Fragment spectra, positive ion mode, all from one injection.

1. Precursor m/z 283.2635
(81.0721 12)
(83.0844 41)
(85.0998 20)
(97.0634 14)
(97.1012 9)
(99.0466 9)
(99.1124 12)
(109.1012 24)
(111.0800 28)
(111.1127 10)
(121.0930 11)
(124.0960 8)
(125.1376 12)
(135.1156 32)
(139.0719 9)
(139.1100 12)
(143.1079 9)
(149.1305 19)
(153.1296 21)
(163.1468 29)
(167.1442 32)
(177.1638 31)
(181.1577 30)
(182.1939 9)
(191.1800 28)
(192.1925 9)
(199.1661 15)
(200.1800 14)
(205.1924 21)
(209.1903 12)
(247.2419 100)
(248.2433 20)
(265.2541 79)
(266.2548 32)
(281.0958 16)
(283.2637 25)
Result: Composition C18H35O2+; not identified further. A better scan would help confirm this. Retention time: 7.0 min.

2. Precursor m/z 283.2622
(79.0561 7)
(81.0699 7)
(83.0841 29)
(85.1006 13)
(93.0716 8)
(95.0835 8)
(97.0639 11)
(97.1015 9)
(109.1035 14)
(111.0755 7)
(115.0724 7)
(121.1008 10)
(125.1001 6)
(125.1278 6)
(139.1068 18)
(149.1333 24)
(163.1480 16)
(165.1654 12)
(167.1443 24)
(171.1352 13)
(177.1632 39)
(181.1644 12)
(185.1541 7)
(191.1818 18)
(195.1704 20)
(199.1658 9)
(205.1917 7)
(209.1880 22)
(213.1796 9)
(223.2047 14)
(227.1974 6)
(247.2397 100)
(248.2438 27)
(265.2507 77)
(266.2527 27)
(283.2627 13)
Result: Composition C18H35O2+; not identified further. Retention time: 7.0 min.

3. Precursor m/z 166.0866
(103.0523 17)
(108.0419 10)
(120.0798 100) C8H10N+ phenylalanine immonium
(124.0836 7)
(148.0869 13)
(149.0559 9)
(151.0451 5)
Result: Likely Phenylalanine, NC(Cc1ccccc1)C(=O)O (C9H11NO2, [M+H]+). A better scan would help confirm this. (p = 0.84). Retention time: 7.1 min.
Ranked candidates for C9H11NO2 [M+H]+: 84% Phenylalanine, NC(Cc1ccccc1)C(=O)O; 16% none of these

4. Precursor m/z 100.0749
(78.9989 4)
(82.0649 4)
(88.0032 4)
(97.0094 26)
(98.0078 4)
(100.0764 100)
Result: Mass differences fit H2O to 82.0649. Fragments with one fitting formula: 82.0649 C5H8N+. Retention time: 7.3 min.

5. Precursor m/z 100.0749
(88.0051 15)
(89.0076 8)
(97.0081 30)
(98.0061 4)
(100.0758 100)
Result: Best ion formula, uncertain: C5H10NO+. This ion alone may not settle the call. Retention time: 7.3 min.

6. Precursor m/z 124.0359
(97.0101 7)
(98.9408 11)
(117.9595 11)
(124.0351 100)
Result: Reads as inorganic or metal-containing ion. A better scan would help confirm this. (p = 0.70). Retention time: 7.3 min.

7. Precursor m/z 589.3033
(213.1370 4) C14H17N2+
(214.1473 5)
(241.1308 4)
(242.1407 5)
(273.1587 10) C16H21N2O2+
(288.1461 6)
(301.1544 100) C17H21N2O3+
(302.1563 22)
Result: Best ion formula, uncertain: C33H41N4O6+. (p = 0.78). Retention time: 7.5 min.

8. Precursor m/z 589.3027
(273.1604 6) C16H21N2O2+
(288.1452 11) C16H20N2O3+•
(301.1548 100) C17H21N2O3+
(302.1601 18)
Result: Tentatively CCC1=C(C)C(=O)NC1=Cc1[nH]c(Cc2[nH]c(CC3=NC(=O)C(C)=C3CC)c(CCC(=O)O)c2C)c(C)c1CCC(=O)O or a related isomer (C33H40N4O6, [M+H]+). (p = 0.50). Retention time: 7.5 min.
Ranked candidates for C33H40N4O6 [M+H]+: 25% CCC1=C(C)C(=Cc2[nH]c(Cc3[nH]c(C=C4NC(=O)C(CC)=C4C)c(C)c3CCC(=O)O)c(CCC(=O)O)c2C)NC1=O; 20% CCC1=C(C)C(=Cc2[nH]c(Cc3[nH]c(C=C4NC(=O)C(C)=C4CC)c(C)c3CCC(=O)O)c(CCC(=O)O)c2C)NC1=O; 6% CCC1=C(C)C(=O)N=C1Cc1[nH]c(Cc2[nH]c(CC3=NC(=O)C(C)=C3CC)c(C)c2CCC(=O)O)c(CCC(=O)O)c1C; 4% CCC1=C(C)C(=O)NC1=Cc1[nH]c(Cc2[nH]c(CC3=NC(=O)C(C)=C3CC)c(CCC(=O)O)c2C)c(C)c1CCC(=O)O; 45% none of these

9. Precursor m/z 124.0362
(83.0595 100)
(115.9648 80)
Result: Best ion formula, uncertain: C4H7NNaO2+. A better scan would help confirm this. Retention time: 7.8 min.

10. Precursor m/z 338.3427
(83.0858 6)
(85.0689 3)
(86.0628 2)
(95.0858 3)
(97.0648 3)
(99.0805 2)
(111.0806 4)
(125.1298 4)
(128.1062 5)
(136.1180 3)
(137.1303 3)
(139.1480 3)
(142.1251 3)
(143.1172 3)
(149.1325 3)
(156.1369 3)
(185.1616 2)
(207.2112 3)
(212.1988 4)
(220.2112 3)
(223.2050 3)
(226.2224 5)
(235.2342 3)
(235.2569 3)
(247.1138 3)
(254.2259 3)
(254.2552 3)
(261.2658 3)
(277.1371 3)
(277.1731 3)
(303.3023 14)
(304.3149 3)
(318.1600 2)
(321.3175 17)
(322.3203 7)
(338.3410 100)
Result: Composition C22H44NO+; not identified further. A better scan would help confirm this. Retention time: 7.8 min.

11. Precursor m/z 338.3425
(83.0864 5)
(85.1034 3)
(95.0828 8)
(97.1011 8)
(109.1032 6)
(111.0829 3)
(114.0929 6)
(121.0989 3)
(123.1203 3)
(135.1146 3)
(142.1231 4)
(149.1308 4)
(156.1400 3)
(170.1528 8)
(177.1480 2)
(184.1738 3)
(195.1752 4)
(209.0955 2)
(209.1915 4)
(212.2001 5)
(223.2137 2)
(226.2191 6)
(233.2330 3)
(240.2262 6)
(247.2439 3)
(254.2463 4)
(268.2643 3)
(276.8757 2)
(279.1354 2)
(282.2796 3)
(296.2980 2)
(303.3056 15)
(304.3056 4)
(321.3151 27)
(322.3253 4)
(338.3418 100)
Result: Tentatively the lipid FA 22:1 amide (C22H43NO, [M+H]+). Retention time: 7.8 min.

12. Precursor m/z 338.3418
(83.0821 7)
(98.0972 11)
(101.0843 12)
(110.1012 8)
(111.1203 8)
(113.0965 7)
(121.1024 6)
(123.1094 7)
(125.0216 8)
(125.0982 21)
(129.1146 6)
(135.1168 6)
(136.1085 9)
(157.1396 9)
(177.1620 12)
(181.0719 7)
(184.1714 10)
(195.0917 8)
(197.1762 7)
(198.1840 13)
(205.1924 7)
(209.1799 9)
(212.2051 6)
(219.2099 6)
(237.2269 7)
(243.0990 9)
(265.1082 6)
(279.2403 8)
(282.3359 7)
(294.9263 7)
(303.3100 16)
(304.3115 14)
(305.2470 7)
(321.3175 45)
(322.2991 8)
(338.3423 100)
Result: Best ion formula, uncertain: C22H44NO+. Retention time: 7.8 min.

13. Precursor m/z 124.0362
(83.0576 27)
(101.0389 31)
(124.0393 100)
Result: Best ion formula, uncertain: C4H7NNaO2+. A better scan would help confirm this. Retention time: 7.9 min.

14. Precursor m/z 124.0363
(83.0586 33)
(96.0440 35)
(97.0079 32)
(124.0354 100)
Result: Best ion formula, uncertain: C4H7NNaO2+. A better scan would help confirm this. Retention time: 7.9 min.

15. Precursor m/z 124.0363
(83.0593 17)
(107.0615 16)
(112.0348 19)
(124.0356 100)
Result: Best ion formula, uncertain: C4H7NNaO2+. A better scan would help confirm this. Retention time: 7.9 min.

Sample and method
Species: Homo sapiens
Acquired on: maXis
This injection: extract: methanol-water (1:1); method: reverse phase C18, ESI positive, maXis II; material: feces; clinical group: healthy
Data set: twin study
Tags: fecal, NAFLD, twins
MassIVE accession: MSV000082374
